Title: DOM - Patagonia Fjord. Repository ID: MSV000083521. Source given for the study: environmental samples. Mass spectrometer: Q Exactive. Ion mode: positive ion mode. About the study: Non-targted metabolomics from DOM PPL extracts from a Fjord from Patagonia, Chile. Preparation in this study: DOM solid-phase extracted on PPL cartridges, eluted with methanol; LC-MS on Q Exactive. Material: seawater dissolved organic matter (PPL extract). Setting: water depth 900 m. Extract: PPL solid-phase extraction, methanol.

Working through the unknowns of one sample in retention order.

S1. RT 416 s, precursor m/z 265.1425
93.0699: 0.07 <C7H9+ loss of C6H13NaO4>
95.0855: 0.07 <C7H11+ loss of C6H11NaO4>
99.0441: 0.15 <C5H7O2+ loss of C8H15NaO2>
107.0855: 0.08 <C8H11+ loss of C5H11NaO4>
109.0648: 0.09 <C7H9O+ loss of C6H13NaO3>
119.0855: 0.07 <C9H11+ loss of C4H11NaO4>
121.1012: 0.07
123.0416: 0.36 <C5H8NaO2+ loss of C8H14O2>
123.0804: 0.10
125.0597: 0.07 <C7H9O2+ loss of C6H13NaO2>
133.1011: 0.07
135.0804: 0.07
137.0594: 0.08 <C8H9O2+ loss of C5H13NaO2>
137.0960: 0.07 <C9H13O+ loss of C4H9NaO3>
145.1011: 0.08 <C11H13+ loss of C2H9NaO4>
151.0732: 0.25 <C7H12NaO2+ loss of C6H10O2>
159.1168: 0.10 <C12H15+ loss of CH7NaO4>
161.0961: 0.11 <C11H13O+ loss of C2H9NaO3>
165.0899: 0.09
167.0702: 0.07 <C9H11O3+ loss of C4H11NaO>
187.1117: 0.09 <C13H15O+ loss of H7NaO3>
189.0910: 0.07
205.1208: 0.33 <C11H18NaO2+ loss of C2H4O2>
207.1015: 0.20
219.1380: 0.07
229.1224: 0.08
247.1328: 0.15
265.1414: 1.00 <precursor>
Ion formula probably C13H22NaO4+. Another ion of the same compound would help confirm this.

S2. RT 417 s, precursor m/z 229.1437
81.0701: 0.24 <C6H9+ loss of C6H12O4>
91.0542: 0.11 <C7H7+ loss of C5H14O4>
93.0699: 0.06 <C7H9+ loss of C5H12O4>
95.0855: 0.07 <C7H11+ loss of C5H10O4>
97.0648: 0.08 <C6H9O+ loss of C6H12O3>
105.0699: 0.18 <C8H9+ loss of C4H12O4>
107.0855: 0.09 <C8H11+ loss of C4H10O4>
109.0648: 0.07 <C7H9O+ loss of C5H12O3>
111.0804: 0.05 <C7H11O+ loss of C5H10O3>
119.0855: 0.16 <C9H11+ loss of C3H10O4>
121.1012: 0.13
123.1168: 0.20 <C9H15+ loss of C3H6O4>
133.1011: 0.09
147.1168: 1.00 <C11H15+ loss of CH6O4>
157.1012: 0.17 <C12H13+ loss of H8O4>
165.1274: 0.52 <C11H17O+ loss of CH2O2 + H2O>
175.1118: 0.24 <C12H15O+ loss of 3 H2O>
193.1223: 0.20 <C12H17O2+ loss of 2 H2O>
211.1326: 0.10 <C12H19O3+ loss of H2O>
229.1434: 0.89 <precursor>
Likely the lipid FA 12:2;O2 (C12H20O4, [M+H]+).

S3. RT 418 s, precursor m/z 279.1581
93.0699: 0.07 <C7H9+ loss of C7H15NaO4>
95.0491: 0.04 <C6H7O+ loss of C8H17NaO3>
95.0855: 0.05 <C7H11+ loss of C7H13NaO4>
99.0441: 0.09 <C5H7O2+ loss of C9H17NaO2>
107.0855: 0.05 <C8H11+ loss of C6H13NaO4>
109.0648: 0.06 <C7H9O+ loss of C7H15NaO3>
111.0804: 0.04 <C7H11O+ loss of C7H13NaO3>
119.0855: 0.06 <C9H11+ loss of C5H13NaO4>
121.1011: 0.05
123.0804: 0.10
133.1011: 0.05
135.0804: 0.06
139.0753: 0.25 <C8H11O2+ loss of C6H13NaO2>
145.1012: 0.06 <C11H13+ loss of C3H11NaO4>
151.0755: 0.04 <C9H11O2+ loss of C5H13NaO2>
159.1168: 0.06 <C12H15+ loss of C2H9NaO4>
163.0754: 0.07
173.1324: 0.04 <C13H17+ loss of CH7NaO4>
179.1066: 0.05 <C11H15O2+ loss of C3H9NaO2>
181.0474: 0.09 <C7H10NaO4+ loss of C7H14>
181.0858: 0.46 <C10H13O3+ loss of C4H11NaO>
191.1407: 0.11 <C11H20NaO+ loss of C3H4O3>
217.1565: 0.04 <C13H22NaO+ loss of CH2O3>
221.1165: 0.04
233.1528: 0.05
243.1379: 0.04
261.1470: 0.13 <C14H22NaO3+ loss of H2O>
279.1567: 1.00 <precursor>
Ion formula probably C14H24NaO4+.

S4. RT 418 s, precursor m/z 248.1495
75.0443: 0.04 <C3H7O2+ loss of C8H15NO3>
79.0544: 0.06 <C6H7+ loss of C5H15NO5>
81.0337: 0.05 <C5H5O+ loss of C6H17NO4>
83.0493: 0.04 <C5H7O+ loss of C6H15NO4>
85.0286: 0.06 <C4H5O2+ loss of C7H17NO3>
85.0649: 0.21 <C5H9O+ loss of C6H13NO4>
89.0598: 0.06 <C4H9O2+ loss of C7H13NO3>
93.0700: 0.05 <C7H9+ loss of C4H13NO5>
95.0856: 0.07 <C7H11+ loss of C4H11NO5>
97.0649: 0.56 <C6H9O+ loss of C5H13NO4>
99.0441: 0.45 <C5H7O2+ loss of C6H15NO3>
99.0805: 0.05 <C6H11O+ loss of C5H11NO4>
101.0598: 1.00 <C5H9O2+ loss of C6H13NO3>
111.0806: 0.07 <C7H11O+ loss of C4H11NO4>
113.0597: 0.27 <C6H9O2+ loss of C5H13NO3>
114.0676: 0.07
121.1012: 0.19
123.0805: 0.71
125.0597: 0.06 <C7H9O2+ loss of C4H13NO3>
131.0703: 0.31 <C6H11O3+ loss of C5H11NO2>
141.0909: 0.11 <C8H13O2+ loss of C3H9NO3>
172.9555: 0.09
Likely formula C11H18O5 ([M+NH4]+, ion C11H22NO5+).

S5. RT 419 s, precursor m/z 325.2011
93.0699: 0.42 <C7H9+>
95.0856: 0.39 <C7H11+>
97.0648: 0.41 <C6H9O+>
98.0965: 0.62
99.0441: 0.58 <C5H7O2+>
107.0856: 0.49 <C8H11+>
109.0648: 0.63 <C7H9O+>
111.0804: 0.46 <C7H11O+>
119.0856: 0.38 <C9H11+>
123.0804: 1.00
125.0961: 0.46 <C8H13O+>
127.0754: 0.72 <C7H11O2+ loss of C11H18O3>
133.1012: 0.40
135.0804: 0.46
147.1169: 0.42 <C11H15+ loss of C7H14O5>
149.0962: 0.45 <C10H13O+ loss of C8H16O4>
151.1118: 0.38 <C10H15O+ loss of C8H14O4>
165.0910: 0.41 <C10H13O2+ loss of C8H16O3>
175.1117: 0.65 <C12H15O+ loss of C6H14O4>
193.1222: 0.37 <C12H17O2+ loss of C6H12O3>
211.1322: 0.50 <C12H19O3+ loss of C6H10O2>
235.1327: 0.54 <C14H19O3+ loss of C4H10O2>
267.2430: 0.52
275.1642: 0.99 <C17H23O3+ loss of CH6O2>
289.1424: 0.42
293.1746: 0.74 <C17H25O4+ loss of CH4O>
307.1536: 0.45
325.1987: 0.46 <precursor>
Ion formula probably C18H29O5+.

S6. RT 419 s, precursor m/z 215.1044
81.0701: 0.24 <C6H9+ loss of C6H7NaO2>
93.0700: 0.14 <C7H9+ loss of C5H7NaO2>
95.0492: 0.10 <C6H7O+ loss of C6H9NaO>
95.0855: 0.43 <C7H11+ loss of C5H5NaO2>
97.0648: 0.28 <C6H9O+ loss of C6H7NaO>
99.0441: 0.15 <C5H7O2+ loss of C7H9Na>
105.0699: 0.12 <C8H9+ loss of C4H7NaO2>
107.0855: 0.11 <C8H11+ loss of C4H5NaO2>
109.0649: 0.15 <C7H9O+ loss of C5H7NaO>
109.1012: 0.30 <C8H13+ loss of C4H3NaO2>
111.0805: 0.14 <C7H11O+ loss of C5H5NaO>
119.0855: 0.27 <C9H11+ loss of C3H5NaO2>
121.1012: 0.17
123.0804: 0.52
133.1010: 0.15
137.0602: 0.11 <C8H9O2+ loss of C4H7Na>
137.0961: 0.24 <C9H13O+ loss of C3H3NaO>
145.1012: 0.11 <C11H13+ loss of CH3NaO2>
157.1011: 0.21 <C12H13+ loss of H3NaO2>
161.1329: 0.22
169.0649: 0.18
169.1010: 0.10
173.0958: 0.15 <C12H13O+ loss of H3NaO>
179.1435: 0.30
197.0597: 1.00
197.1328: 0.12
197.1536: 0.14
215.1052: 0.80 <precursor>
The ion is C12H16NaO2+. Another ion of the same compound would help confirm this.

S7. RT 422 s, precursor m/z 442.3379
99.0805: 0.04 <C6H11O+>
115.0755: 0.09 <C6H11O2+>
117.0910: 1.00 <C6H13O2+>
175.1330: 0.39 <C9H19O3+>
233.1749: 0.13 <C12H25O4+>
251.1855: 0.05 <C12H27O5+ loss of C9H21NO3>
425.3109: 0.11 <C21H45O8+ loss of NH3>
Likely PPG (7), CC(O)COC(C)COC(C)COC(C)COC(C)COC(C)COC(C)CO or a close isomer (C21H44O8, [M+NH4]+).
Chance of each structure for C21H44O8 [M+NH4]+: PPG (7), CC(O)COC(C)COC(C)COC(C)COC(C)COC(C)COC(C)CO 44% | OCCCOCCCOCCCOCCCOCCCOCCCOCCCO 10% | CC(O)COCC(C)OCC(C)OCC(C)OCC(C)OCC(C)OCC(C)O 7% | something else 39%

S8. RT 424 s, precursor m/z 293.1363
93.0699: 0.10 <C7H9+>
95.0492: 0.09 <C6H7O+ loss of C8H15NaO4>
95.0855: 0.08 <C7H11+ loss of C7H11NaO5>
99.0440: 0.10 <C5H7O2+ loss of C9H15NaO3>
105.0699: 0.07 <C8H9+ loss of C6H13NaO5>
107.0855: 0.10 <C8H11+ loss of C6H11NaO5>
109.0648: 0.14 <C7H9O+ loss of C7H13NaO4>
111.0804: 0.09 <C7H11O+ loss of C7H11NaO4>
119.0854: 0.08 <C9H11+ loss of C5H11NaO5>
121.1011: 0.07
123.0416: 0.32 <C5H8NaO2+ loss of C9H14O3>
123.0804: 0.19
127.0753: 0.14 <C7H11O2+ loss of C7H11NaO3>
133.1011: 0.09
135.0804: 0.12
139.0754: 0.07 <C8H11O2+ loss of C6H11NaO3>
147.1167: 0.08 <C11H15+ loss of C3H7NaO5>
149.0962: 0.07 <C10H13O+ loss of C4H9NaO4>
163.0740: 0.07 <C8H12NaO2+ loss of C6H10O3>
165.0906: 0.07 <C10H13O2+ loss of C4H9NaO3>
175.1118: 0.11 <C12H15O+ loss of C2H7NaO4>
179.0680: 0.10 <C8H12NaO3+ loss of C6H10O2>
205.1210: 0.08 <C11H18NaO2+ loss of C3H4O3>
217.1224: 0.08 <C14H17O2+ loss of H5NaO3>
233.1151: 0.32 <C12H18NaO3+ loss of C2H4O2>
235.1320: 0.11
275.1642: 0.14
293.1362: 1.00 <precursor>
Ion formula probably C14H22NaO5+.

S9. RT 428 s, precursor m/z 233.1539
81.0701: 0.07 <C6H9+ loss of C9H12O2>
93.0699: 0.07 <C7H9+ loss of C8H12O2>
95.0492: 0.13 <C6H7O+ loss of C9H14O>
105.0700: 0.11 <C8H9+ loss of C7H12O2>
107.0856: 0.09 <C8H11+ loss of C7H10O2>
109.0648: 0.08 <C7H9O+ loss of C8H12O>
109.1013: 0.10 <C8H13+ loss of C7H8O2>
119.0856: 0.11 <C9H11+ loss of C6H10O2>
123.0806: 0.06
123.1168: 0.09 <C9H15+ loss of C6H6O2>
131.0855: 0.13 <C10H11+ loss of C5H10O2>
133.1011: 0.15
135.0804: 0.08
145.1012: 0.14 <C11H13+ loss of C4H8O2>
147.1169: 0.08 <C11H15+ loss of C4H6O2>
151.0325: 1.00
157.1013: 0.14 <C12H13+ loss of C3H8O2>
159.0806: 0.08 <C11H11O+ loss of C4H10O>
173.0963: 0.10 <C12H13O+ loss of C3H8O>
173.1325: 0.21 <C13H17+ loss of C2H4O2>
175.1118: 0.25 <C12H15O+ loss of C3H6O>
187.1118: 0.14 <C13H15O+ loss of C2H6O>
189.1274: 0.06 <C13H17O+ loss of C2H4O>
191.1431: 0.12 <C13H19O+ loss of C2H2O>
197.1324: 0.06 <C15H17+ loss of 2 H2O>
215.1070: 0.09
215.1430: 0.13 <C15H19O+ loss of H2O>
233.1519: 0.34 <precursor>
The ion is C15H21O2+.

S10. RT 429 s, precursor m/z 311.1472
93.0699: 0.35 <C7H9+>
95.0493: 0.33 <C6H7O+>
95.0856: 0.43 <C7H11+>
97.0648: 0.60 <C6H9O+>
99.0441: 0.64 <C5H7O2+>
107.0856: 0.40 <C8H11+>
109.0649: 0.58 <C7H9O+>
109.1012: 0.27 <C8H13+>
111.0805: 0.58 <C7H11O+>
115.0754: 0.57 <C6H11O2+ loss of C8H13NaO4>
119.0856: 0.30 <C9H11+ loss of C5H13NaO6>
121.1013: 0.44
123.0805: 0.99
125.0961: 0.44 <C8H13O+ loss of C6H11NaO5>
133.1011: 0.32
135.0806: 0.35
137.0961: 0.34 <C9H13O+ loss of C5H11NaO5>
139.0754: 0.43 <C8H11O2+ loss of C6H13NaO4>
149.0961: 0.26 <C10H13O+ loss of C4H11NaO5>
151.1118: 0.27 <C10H15O+ loss of C4H9NaO5>
153.0911: 0.37 <C9H13O2+ loss of C5H11NaO4>
159.1170: 0.26 <C12H15+ loss of C2H9NaO6>
167.1068: 0.39 <C10H15O2+ loss of C4H9NaO4>
175.1119: 0.47 <C12H15O+ loss of C2H9NaO5>
179.1067: 0.26 <C11H15O2+ loss of C3H9NaO4>
275.1643: 0.38
293.1746: 0.40
311.1465: 1.00 <precursor>
Ion formula probably C14H24NaO6+.

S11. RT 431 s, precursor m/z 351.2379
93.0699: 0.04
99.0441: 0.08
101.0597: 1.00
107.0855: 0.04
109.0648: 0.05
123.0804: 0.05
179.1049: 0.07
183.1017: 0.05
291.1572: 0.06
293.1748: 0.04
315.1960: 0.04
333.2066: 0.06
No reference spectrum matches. Formula candidates: C17H35O7+ 0.43. Low-mass fragments fit 109.0648 C7H9O+, 101.0597 C5H9O2+, 99.0441 C5H7O2+.

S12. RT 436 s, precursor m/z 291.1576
93.0700: 0.03 <C7H9+ loss of C8H15NaO4>
95.0856: 0.03 <C7H11+ loss of C8H13NaO4>
99.0441: 0.03 <C5H7O2+ loss of C10H17NaO2>
105.0700: 0.04 <C8H9+ loss of C7H15NaO4>
107.0855: 0.03 <C8H11+ loss of C7H13NaO4>
109.0648: 0.04 <C7H9O+ loss of C8H15NaO3>
111.0441: 0.16 <C6H7O2+ loss of C9H17NaO2>
119.0855: 0.03 <C9H11+ loss of C6H13NaO4>
121.1011: 0.04
123.0805: 0.22
145.1012: 0.07 <C11H13+ loss of C4H11NaO4>
157.1012: 0.03 <C12H13+ loss of C3H11NaO4>
171.1169: 0.19 <C13H15+ loss of C2H9NaO4>
173.0962: 0.05 <C12H13O+ loss of C3H11NaO3>
175.0755: 0.04
185.1325: 0.04 <C14H17+ loss of CH7NaO4>
187.1115: 0.04 <C13H15O+ loss of C2H9NaO3>
189.1273: 0.03 <C13H17O+ loss of C2H7NaO3>
196.1248: 0.04 <C15H16+•>
203.1412: 0.20 <C12H20NaO+ loss of C3H4O3>
211.1482: 0.33
213.1273: 0.06 <C15H17O+ loss of H7NaO3>
229.1583: 0.20
231.1380: 0.06 <C15H19O2+ loss of H5NaO2>
245.1521: 0.07 <C14H22NaO2+ loss of CH2O2>
255.1379: 0.06
273.1475: 0.24
291.1569: 1.00 <precursor>
Ion formula probably C15H24NaO4+.

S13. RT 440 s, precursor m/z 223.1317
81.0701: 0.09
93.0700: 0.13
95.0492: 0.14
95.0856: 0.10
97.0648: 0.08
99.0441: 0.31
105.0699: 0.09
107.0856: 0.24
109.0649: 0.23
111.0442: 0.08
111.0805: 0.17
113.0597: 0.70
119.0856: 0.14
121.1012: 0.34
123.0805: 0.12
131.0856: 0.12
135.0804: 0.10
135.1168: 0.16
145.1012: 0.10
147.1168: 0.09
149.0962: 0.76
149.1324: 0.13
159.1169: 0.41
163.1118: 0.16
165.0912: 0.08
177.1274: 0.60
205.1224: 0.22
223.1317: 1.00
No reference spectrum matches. Formula: undetermined. Low-mass fragments fit 165.0912 C10H13O2+, 163.1118 C11H15O+, 159.1169 C12H15+, 149.1324 C11H17+, 149.0962 C10H13O+, 147.1168 C11H15+, 145.1012 C11H13+, 135.1168 C10H15+, 131.0856 C10H11+, 119.0856 C9H11+, 113.0597 C6H9O2+, 111.0805 C7H11O+, 111.0442 C6H7O2+, 109.0649 C7H9O+, 107.0856 C8H11+, 105.0699 C8H9+, 99.0441 C5H7O2+, 97.0648 C6H9O+, 95.0856 C7H11+, 95.0492 C6H7O+, 93.0700 C7H9+, 81.0701 C6H9+.

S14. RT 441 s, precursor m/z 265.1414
85.0649: 0.02 <C5H9O+ loss of C8H13NaO3>
93.0700: 0.03 <C7H9+ loss of C6H13NaO4>
95.0492: 0.02 <C6H7O+ loss of C7H15NaO3>
95.0855: 0.02 <C7H11+ loss of C6H11NaO4>
99.0440: 0.02 <C5H7O2+ loss of C8H15NaO2>
105.0699: 0.02 <C8H9+ loss of C5H13NaO4>
107.0856: 0.02 <C8H11+ loss of C5H11NaO4>
109.0648: 0.03 <C7H9O+ loss of C6H13NaO3>
111.0805: 0.02 <C7H11O+ loss of C6H11NaO3>
119.0855: 0.02 <C9H11+ loss of C4H11NaO4>
121.1012: 0.02
123.0417: 0.02 <C5H8NaO2+ loss of C8H14O2>
123.0804: 0.04
133.1011: 0.03
135.0804: 0.02
137.0961: 0.02 <C9H13O+ loss of C4H9NaO3>
139.0753: 0.02 <C8H11O2+ loss of C5H11NaO2>
145.1012: 0.02 <C11H13+ loss of C2H9NaO4>
149.0960: 0.02 <C10H13O+ loss of C3H9NaO3>
151.0754: 0.02 <C9H11O2+ loss of C4H11NaO2>
153.0909: 0.02 <C9H13O2+ loss of C4H9NaO2>
159.1170: 0.02 <C12H15+ loss of CH7NaO4>
187.1117: 0.02 <C13H15O+ loss of H7NaO3>
205.1223: 0.03 <C13H17O2+ loss of H5NaO2>
207.1356: 0.35 <C11H20NaO2+ loss of C2H2O2>
229.1227: 0.02
247.1328: 0.03
265.1412: 1.00 <precursor>
Likely formula C13H22O4 ([M+Na]+, ion C13H22NaO4+). Another ion of the same compound would help confirm this.

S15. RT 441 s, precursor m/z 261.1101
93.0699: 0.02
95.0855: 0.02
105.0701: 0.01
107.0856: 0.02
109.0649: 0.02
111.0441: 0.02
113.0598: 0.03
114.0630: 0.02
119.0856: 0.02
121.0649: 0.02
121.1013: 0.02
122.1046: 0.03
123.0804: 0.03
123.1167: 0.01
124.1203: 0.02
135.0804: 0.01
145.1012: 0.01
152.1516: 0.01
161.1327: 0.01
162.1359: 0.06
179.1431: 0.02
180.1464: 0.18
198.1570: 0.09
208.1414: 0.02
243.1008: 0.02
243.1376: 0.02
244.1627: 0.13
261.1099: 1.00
Likely formula C13H18O4 ([M+Na]+, ion C13H18NaO4+).

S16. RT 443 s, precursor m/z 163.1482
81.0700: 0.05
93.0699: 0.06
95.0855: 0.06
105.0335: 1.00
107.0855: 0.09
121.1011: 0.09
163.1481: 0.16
Ion formula probably C12H19+. Possibly formed in the source. Some main peaks are unassigned, so the spectrum may be mixed.

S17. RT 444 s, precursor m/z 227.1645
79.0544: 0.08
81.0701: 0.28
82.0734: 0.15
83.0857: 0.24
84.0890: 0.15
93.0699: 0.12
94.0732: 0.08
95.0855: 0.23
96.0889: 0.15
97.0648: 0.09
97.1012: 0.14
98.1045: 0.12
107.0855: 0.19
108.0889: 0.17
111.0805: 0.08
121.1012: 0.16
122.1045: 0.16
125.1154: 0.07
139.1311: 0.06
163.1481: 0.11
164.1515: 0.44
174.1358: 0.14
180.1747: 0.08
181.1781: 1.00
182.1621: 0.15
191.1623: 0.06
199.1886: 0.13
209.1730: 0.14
Likely formula C13H22O3 ([M+H]+, ion C13H23O3+). Some main peaks are unassigned, so the spectrum may be mixed.

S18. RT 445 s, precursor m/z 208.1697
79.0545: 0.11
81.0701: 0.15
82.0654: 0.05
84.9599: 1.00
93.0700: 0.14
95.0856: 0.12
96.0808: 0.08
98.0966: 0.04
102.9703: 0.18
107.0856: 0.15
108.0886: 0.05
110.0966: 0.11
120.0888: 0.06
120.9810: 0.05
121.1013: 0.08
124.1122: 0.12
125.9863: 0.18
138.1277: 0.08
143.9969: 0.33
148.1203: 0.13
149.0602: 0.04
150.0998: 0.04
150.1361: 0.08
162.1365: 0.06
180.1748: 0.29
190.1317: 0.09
Ion formula probably C13H22NO+. Some main peaks are unassigned, so the spectrum may be mixed.

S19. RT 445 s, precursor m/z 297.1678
85.0649: 0.05 <C5H9O+>
93.0699: 0.09 <C7H9+>
95.0855: 0.08 <C7H11+>
97.0648: 0.38 <C6H9O+>
99.0441: 0.10 <C5H7O2+ loss of C9H19NaO3>
107.0855: 0.10 <C8H11+ loss of C6H15NaO5>
109.0648: 0.11 <C7H9O+ loss of C7H17NaO4>
109.1012: 0.07 <C8H13+ loss of C6H13NaO5>
111.0804: 0.08 <C7H11O+ loss of C7H15NaO4>
113.0597: 0.06 <C6H9O2+ loss of C8H17NaO3>
119.0855: 0.06 <C9H11+ loss of C5H15NaO5>
121.1012: 0.09
123.0804: 0.14
123.1168: 0.08 <C9H15+ loss of C5H11NaO5>
125.0598: 0.06 <C7H9O2+ loss of C7H17NaO3>
125.0960: 0.06 <C8H13O+ loss of C6H13NaO4>
133.1011: 0.10
137.0961: 0.07 <C9H13O+ loss of C5H13NaO4>
151.1118: 0.10 <C10H15O+ loss of C4H11NaO4>
159.1169: 0.05 <C12H15+ loss of C2H11NaO5>
169.0861: 0.16 <C9H13O3+ loss of C5H13NaO2>
173.1326: 0.06 <C13H17+ loss of CH9NaO5>
177.1273: 0.06 <C12H17O+ loss of C2H9NaO4>
205.1224: 0.06 <C13H17O2+ loss of CH9NaO3>
219.1381: 0.06 <C14H19O2+ loss of H7NaO3>
237.1463: 1.00 <C12H22NaO3+ loss of C2H4O2>
279.1591: 0.05
297.1674: 0.27 <precursor>
Ion formula probably C14H26NaO5+. The call may need more than this one scan.
